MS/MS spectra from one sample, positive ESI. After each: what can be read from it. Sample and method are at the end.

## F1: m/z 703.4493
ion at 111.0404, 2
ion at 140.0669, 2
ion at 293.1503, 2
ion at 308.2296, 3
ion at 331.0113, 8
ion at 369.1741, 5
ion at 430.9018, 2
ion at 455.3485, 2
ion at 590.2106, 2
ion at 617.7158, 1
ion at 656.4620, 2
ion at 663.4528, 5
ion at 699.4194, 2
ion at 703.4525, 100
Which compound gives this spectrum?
Best ion formula, uncertain: C42H64NaO7+. This scan alone may not settle the call. tR 3.4 min.

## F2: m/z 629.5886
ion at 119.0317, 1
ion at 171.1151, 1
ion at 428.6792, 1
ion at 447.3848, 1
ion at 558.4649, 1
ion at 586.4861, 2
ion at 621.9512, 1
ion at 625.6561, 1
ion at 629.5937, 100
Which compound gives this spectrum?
Best ion formula, uncertain: C39H78N2NaO2+. This ion alone may not settle the call. tR 3.4 min.

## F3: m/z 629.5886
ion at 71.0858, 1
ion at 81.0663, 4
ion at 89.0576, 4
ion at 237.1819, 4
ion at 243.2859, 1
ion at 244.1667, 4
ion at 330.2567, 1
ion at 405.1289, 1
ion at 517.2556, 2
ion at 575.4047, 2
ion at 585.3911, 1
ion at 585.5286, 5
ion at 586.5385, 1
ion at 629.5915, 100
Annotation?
Ion C39H78N2NaO2+, likely [M+Na]+ of C39H78N2O2; structure open. This ion alone may not settle the call. tR 3.4 min.
Peak assignments: m/z 71.0858 C5H11+ | m/z 585.5286 C36H70N2NaO2+ loss of C3H8 | m/z 629.5915 C39H78N2NaO2+ (precursor)

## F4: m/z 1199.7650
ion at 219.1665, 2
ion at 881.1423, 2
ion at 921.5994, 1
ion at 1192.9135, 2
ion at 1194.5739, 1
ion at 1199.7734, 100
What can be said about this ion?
Composition C73H108NaO12+; not identified further. This scan alone may not settle the call. tR 3.4 min.

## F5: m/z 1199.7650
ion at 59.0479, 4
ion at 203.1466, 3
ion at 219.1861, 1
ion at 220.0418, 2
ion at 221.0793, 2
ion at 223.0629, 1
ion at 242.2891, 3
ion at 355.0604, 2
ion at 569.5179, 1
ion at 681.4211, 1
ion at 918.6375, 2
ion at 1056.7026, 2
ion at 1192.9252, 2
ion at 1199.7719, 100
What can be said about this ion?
Composition C73H108NaO12+; not identified further. This scan alone may not settle the call. tR 3.4 min.

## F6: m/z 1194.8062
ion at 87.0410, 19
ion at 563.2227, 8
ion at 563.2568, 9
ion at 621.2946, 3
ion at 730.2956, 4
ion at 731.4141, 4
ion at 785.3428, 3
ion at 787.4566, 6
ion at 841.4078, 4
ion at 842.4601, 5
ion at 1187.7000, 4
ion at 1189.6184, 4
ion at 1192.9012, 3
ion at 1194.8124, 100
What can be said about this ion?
Best ion formula, uncertain: C73H112NO12+. This ion alone may not settle the call. tR 3.4 min.

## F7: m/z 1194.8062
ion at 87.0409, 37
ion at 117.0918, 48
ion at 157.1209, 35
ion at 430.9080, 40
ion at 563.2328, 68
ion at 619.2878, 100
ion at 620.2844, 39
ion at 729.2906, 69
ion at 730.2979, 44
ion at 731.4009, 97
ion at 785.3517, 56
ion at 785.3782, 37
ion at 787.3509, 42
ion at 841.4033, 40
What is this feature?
Best ion formula, uncertain: C73H112NO12+. This ion alone may not settle the call. tR 3.4 min.
Peak assignments: m/z 117.0918 C6H13O2+ | m/z 157.1209 C9H17O2+ | m/z 729.2906 C41H45O12+ | m/z 731.4009 C40H59O12+ | m/z 785.3517 C45H53O12+

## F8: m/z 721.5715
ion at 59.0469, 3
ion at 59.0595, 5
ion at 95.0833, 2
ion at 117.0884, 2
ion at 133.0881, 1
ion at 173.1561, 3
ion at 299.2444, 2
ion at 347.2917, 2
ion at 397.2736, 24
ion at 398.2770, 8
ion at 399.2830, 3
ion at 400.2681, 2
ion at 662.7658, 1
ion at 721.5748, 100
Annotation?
Low-mass fragments fit 59.0595 C2H7N2+. tR 3.4 min.

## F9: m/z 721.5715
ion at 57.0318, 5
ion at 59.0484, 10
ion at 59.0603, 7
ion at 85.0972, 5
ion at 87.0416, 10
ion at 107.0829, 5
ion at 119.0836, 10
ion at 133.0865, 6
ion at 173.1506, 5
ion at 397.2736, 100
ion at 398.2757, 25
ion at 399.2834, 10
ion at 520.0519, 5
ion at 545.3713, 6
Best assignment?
Low-mass fragments fit 59.0603 C2H7N2+, 59.0484 C3H7O+. tR 3.4 min.

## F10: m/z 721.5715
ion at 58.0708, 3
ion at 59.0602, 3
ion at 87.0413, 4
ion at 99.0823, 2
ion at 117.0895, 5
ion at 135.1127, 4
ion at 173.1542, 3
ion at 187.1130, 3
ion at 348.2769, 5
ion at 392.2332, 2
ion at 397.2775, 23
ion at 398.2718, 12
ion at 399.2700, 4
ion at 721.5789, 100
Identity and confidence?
Low-mass fragments fit 59.0602 C2H7N2+. tR 3.5 min.

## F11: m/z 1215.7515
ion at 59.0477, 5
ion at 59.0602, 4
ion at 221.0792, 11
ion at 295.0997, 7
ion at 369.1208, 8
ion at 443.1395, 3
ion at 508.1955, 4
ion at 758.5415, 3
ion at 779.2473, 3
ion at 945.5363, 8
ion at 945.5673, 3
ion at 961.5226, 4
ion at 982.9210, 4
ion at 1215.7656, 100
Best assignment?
Low-mass fragments fit 59.0602 C2H7N2+, 59.0477 C3H7O+. tR 3.5 min.

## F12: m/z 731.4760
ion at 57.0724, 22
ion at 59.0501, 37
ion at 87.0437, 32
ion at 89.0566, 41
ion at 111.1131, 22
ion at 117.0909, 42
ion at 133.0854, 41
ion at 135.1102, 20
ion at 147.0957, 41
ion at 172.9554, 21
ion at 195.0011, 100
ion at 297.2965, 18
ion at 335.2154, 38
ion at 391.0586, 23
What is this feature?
Best ion formula, uncertain: C42H67O10+. This spectrum alone may not be enough to confirm it. Much of the strong signal is not assigned to this ion. tR 3.5 min.

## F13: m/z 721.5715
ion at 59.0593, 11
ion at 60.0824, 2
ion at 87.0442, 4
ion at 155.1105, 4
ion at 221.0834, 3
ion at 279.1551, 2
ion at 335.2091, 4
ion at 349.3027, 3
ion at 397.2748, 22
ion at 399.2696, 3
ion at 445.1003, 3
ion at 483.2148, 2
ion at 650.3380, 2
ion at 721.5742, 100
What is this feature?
Low-mass fragments fit 87.0442 C4H7O2+, 59.0593 C2H7N2+. tR 3.5 min.

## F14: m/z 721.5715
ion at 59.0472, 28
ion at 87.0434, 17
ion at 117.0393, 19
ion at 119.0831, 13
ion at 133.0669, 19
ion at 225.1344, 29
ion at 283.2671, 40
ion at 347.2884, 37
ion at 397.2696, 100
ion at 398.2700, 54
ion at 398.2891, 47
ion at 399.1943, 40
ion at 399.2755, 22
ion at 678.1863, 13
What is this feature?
Low-mass fragments fit 87.0434 C4H7O2+. tR 3.5 min.

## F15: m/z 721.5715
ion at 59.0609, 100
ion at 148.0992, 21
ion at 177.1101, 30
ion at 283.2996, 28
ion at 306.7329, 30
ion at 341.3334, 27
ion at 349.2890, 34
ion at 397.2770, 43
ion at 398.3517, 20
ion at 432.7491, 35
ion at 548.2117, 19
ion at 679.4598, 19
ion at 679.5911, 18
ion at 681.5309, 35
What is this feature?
Low-mass fragments fit 59.0609 C2H7N2+. tR 3.6 min.

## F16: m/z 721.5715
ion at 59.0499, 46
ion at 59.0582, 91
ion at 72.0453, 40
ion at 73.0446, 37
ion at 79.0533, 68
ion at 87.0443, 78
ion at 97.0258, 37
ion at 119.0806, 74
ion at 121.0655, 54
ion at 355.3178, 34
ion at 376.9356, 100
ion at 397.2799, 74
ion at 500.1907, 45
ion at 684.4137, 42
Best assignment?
Low-mass fragments fit 87.0443 C4H7O2+, 72.0453 C3H6NO+, 59.0499 C3H7O+. tR 3.6 min.

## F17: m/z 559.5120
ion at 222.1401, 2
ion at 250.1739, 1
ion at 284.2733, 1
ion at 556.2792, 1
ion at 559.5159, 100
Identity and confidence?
Composition C34H68N2NaO2+; not identified further. This ion alone may not settle the call. tR 3.6 min.

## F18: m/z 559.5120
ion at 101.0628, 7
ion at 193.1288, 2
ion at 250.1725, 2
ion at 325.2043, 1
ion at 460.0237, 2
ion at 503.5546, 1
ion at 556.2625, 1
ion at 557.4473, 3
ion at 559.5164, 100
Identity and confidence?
Composition C34H68N2NaO2+; not identified further. This ion alone may not settle the call. tR 3.6 min.

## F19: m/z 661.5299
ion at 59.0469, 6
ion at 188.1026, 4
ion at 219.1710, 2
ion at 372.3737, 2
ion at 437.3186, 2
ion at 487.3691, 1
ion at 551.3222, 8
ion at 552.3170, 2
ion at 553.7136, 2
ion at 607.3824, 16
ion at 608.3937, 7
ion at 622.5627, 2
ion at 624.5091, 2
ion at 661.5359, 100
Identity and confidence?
Best ion formula, uncertain: C39H74NaO6+. This scan alone may not settle the call. tR 3.6 min.

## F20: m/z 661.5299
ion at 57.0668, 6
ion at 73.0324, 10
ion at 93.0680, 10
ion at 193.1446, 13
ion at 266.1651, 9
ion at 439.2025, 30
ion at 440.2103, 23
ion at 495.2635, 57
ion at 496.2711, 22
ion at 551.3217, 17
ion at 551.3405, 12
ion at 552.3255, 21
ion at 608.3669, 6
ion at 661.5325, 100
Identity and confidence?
Best ion formula, uncertain: C39H74NaO6+. This scan alone may not settle the call. Much of the strong signal is not assigned to this ion. tR 3.6 min.

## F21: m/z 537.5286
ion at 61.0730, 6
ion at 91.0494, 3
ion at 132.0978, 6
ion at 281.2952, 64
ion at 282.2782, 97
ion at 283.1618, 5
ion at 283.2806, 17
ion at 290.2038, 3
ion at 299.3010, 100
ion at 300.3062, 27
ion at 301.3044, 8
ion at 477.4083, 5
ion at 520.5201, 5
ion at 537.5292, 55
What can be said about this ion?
Composition C34H69N2O2+; not identified further. This scan alone may not settle the call. tR 3.6 min.
Peak assignments: m/z 281.2952 C18H37N2+ | m/z 282.2782 C18H36NO+ | m/z 537.5292 C34H69N2O2+ (precursor)

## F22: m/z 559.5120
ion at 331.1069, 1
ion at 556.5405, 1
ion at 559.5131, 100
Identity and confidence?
Composition C34H68N2NaO2+; not identified further. This ion alone may not settle the call. tR 3.7 min.

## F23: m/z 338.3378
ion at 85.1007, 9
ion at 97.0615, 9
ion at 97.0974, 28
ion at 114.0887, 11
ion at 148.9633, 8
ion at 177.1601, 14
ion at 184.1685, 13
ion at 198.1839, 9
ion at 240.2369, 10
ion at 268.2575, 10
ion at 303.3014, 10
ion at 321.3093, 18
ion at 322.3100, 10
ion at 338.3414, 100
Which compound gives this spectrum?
Composition C22H44NO+; not identified further. This scan alone may not settle the call. tR 3.7 min.

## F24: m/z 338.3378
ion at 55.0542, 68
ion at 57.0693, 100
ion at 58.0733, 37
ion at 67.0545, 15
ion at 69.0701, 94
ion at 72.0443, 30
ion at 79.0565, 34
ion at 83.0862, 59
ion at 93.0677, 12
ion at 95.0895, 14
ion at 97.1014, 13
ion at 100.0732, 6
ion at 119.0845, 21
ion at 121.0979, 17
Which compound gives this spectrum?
Ion C22H44NO+, likely [M+H]+ of C22H43NO; structure open. tR 3.7 min.
Peak assignments: m/z 55.0542 C4H7+ | m/z 57.0693 C4H9+ | m/z 67.0545 C5H7+ | m/z 69.0701 C5H9+ | m/z 72.0443 C3H6NO+ | m/z 83.0862 C6H11+ | m/z 97.1014 C7H13+ | m/z 119.0845 C9H11+

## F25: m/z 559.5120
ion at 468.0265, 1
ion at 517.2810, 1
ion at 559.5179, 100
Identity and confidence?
Best ion formula, uncertain: C34H68N2NaO2+. This ion alone may not settle the call. tR 3.7 min.

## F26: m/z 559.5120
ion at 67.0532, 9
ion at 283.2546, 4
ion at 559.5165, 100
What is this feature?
Ion C34H68N2NaO2+, likely [M+Na]+ of C34H68N2O2; structure open. This ion alone may not settle the call. tR 3.7 min.

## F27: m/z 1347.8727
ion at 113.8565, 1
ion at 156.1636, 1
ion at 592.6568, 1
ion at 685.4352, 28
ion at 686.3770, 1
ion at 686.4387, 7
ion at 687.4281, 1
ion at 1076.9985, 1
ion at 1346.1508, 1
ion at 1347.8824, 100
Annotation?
Composition C84H126NaO8P2+; not identified further. This ion alone may not settle the call. tR 3.8 min.

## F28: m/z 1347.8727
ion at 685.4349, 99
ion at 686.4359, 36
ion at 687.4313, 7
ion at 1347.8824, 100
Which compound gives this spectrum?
Composition C84H126NaO8P2+; not identified further. This ion alone may not settle the call. Much of the strong signal is not assigned to this ion. tR 3.8 min.

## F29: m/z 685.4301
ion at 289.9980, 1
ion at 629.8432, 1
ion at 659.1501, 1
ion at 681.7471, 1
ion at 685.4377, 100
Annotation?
Composition C42H63NaO4P+; not identified further. This ion alone may not settle the call. tR 3.8 min.

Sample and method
Organism: Antarctic bacteria
Instrument: Agilent QTOF
Study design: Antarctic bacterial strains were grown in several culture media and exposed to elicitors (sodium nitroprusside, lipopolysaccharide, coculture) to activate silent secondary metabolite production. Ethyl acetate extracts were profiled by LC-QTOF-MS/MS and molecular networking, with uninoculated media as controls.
Medium: SCA
Treatment: untreated control
Dataset: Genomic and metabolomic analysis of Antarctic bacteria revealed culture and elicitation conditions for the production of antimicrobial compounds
